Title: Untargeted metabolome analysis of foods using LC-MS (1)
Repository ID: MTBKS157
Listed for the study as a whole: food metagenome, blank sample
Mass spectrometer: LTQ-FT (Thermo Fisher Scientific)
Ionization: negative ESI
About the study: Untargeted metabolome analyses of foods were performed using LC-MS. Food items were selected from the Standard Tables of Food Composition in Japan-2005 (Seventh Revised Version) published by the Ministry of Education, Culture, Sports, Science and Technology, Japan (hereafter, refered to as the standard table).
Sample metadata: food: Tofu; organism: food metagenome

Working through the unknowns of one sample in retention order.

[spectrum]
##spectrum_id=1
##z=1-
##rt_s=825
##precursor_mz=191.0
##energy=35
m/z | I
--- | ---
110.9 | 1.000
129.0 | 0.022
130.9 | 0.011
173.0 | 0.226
Reads as inorganic or metal-containing ion.

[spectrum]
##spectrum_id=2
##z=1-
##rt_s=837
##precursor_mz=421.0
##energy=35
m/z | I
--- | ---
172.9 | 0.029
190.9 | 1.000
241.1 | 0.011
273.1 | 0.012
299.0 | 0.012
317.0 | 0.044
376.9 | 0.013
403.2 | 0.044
Reads as inorganic or metal-containing ion.

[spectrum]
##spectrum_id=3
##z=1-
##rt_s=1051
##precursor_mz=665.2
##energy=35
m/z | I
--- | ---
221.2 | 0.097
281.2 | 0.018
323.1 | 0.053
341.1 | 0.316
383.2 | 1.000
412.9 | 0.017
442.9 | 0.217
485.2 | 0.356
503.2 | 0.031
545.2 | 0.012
Best ion formula, uncertain: C24H41O21-. This scan alone may not settle the call.

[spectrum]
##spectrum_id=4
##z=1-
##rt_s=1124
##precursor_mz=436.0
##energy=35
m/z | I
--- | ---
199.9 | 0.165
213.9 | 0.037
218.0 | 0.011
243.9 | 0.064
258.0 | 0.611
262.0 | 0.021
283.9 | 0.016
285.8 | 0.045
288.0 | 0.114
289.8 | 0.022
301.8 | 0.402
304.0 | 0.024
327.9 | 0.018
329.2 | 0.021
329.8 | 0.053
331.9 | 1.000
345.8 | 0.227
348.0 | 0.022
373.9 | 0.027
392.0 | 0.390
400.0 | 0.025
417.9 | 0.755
Reads as inorganic or metal-containing ion.

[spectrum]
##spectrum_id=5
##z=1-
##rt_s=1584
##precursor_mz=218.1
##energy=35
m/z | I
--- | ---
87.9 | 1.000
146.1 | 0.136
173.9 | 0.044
Best ion formula, uncertain: C9H16NO5-. This scan alone may not settle the call.

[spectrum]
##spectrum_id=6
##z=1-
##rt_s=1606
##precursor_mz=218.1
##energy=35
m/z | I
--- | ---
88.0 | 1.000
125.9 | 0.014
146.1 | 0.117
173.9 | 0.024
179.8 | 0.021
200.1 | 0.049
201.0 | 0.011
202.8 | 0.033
Best ion formula, uncertain: C9H16NO5-.

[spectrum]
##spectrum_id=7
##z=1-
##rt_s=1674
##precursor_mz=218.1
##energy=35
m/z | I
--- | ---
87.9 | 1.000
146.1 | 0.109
Best ion formula, uncertain: C9H16NO5-.

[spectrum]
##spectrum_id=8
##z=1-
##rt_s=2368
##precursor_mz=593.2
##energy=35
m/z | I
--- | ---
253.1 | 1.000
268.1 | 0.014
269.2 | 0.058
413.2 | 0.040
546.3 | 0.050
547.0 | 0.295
Composition C27H29O15-; not identified further. This scan alone may not settle the call.

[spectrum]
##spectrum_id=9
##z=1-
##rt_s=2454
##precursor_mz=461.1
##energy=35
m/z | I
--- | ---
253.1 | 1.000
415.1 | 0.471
Best ion formula, uncertain: C22H21O11-. This scan alone may not settle the call.

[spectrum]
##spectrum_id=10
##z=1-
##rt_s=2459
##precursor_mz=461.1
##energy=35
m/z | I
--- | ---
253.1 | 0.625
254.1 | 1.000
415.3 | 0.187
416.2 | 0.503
Best ion formula, uncertain: C22H21O11-. This scan alone may not settle the call.

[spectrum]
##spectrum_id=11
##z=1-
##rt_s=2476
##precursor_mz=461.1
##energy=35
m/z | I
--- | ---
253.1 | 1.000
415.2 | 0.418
Best ion formula, uncertain: C22H21O11-. This scan alone may not settle the call.

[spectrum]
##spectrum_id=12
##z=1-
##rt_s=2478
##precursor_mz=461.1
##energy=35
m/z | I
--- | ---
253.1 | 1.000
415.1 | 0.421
Composition C22H21O11-; not identified further.

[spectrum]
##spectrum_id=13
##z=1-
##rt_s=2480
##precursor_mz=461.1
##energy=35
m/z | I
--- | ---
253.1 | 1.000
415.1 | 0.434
Composition C22H21O11-; not identified further.

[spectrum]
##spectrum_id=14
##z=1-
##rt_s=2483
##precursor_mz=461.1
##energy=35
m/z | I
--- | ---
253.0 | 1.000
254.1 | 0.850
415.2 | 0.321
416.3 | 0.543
Best ion formula, uncertain: C22H21O11-. This scan alone may not settle the call.

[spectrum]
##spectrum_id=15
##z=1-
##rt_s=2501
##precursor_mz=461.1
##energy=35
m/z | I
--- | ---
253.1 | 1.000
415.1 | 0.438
Best ion formula, uncertain: C22H21O11-. This scan alone may not settle the call.

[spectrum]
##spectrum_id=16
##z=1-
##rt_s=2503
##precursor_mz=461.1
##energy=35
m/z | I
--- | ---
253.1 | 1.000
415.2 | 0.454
Best ion formula, uncertain: C22H21O11-. This scan alone may not settle the call.

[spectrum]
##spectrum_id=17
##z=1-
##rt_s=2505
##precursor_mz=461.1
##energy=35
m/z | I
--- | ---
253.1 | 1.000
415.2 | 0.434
Best ion formula, uncertain: C22H21O11-. This scan alone may not settle the call.

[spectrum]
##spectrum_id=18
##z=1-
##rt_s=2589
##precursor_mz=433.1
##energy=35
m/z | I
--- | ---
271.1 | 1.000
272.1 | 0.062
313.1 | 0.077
Best ion formula, uncertain: C21H21O10-.

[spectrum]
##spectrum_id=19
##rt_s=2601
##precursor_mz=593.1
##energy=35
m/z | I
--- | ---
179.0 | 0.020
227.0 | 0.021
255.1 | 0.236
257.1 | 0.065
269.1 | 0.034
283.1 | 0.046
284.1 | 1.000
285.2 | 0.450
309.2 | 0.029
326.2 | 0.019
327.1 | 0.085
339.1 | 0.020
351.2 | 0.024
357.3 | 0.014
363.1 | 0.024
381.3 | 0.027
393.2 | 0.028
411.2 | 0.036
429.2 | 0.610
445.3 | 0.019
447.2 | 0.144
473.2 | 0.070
Ion C27H29O15-, likely [M-H]- of C27H30O15; structure open. Likely class: Flavonoids. This scan alone may not settle the call.
Structure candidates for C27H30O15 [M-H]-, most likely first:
  Veronicastroside, CC1OC(OC2C(Oc3cc(O)c4c(=O)cc(-c5ccc(O)c(O)c5)oc4c3)OC(CO)C(O)C2O)C(O)C(O)C1O (0.10)
  something else (0.90)

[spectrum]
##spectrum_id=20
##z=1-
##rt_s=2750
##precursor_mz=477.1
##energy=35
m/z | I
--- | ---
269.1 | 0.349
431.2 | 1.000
Best ion formula, uncertain: C22H21O12-. This scan alone may not settle the call.

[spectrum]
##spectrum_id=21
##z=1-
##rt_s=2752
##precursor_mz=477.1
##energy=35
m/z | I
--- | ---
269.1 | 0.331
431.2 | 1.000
Best ion formula, uncertain: C22H21O12-. This scan alone may not settle the call.

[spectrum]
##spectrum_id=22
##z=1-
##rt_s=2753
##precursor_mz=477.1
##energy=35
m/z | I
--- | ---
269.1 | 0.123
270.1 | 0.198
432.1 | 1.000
Best ion formula, uncertain: C22H21O12-. This scan alone may not settle the call.
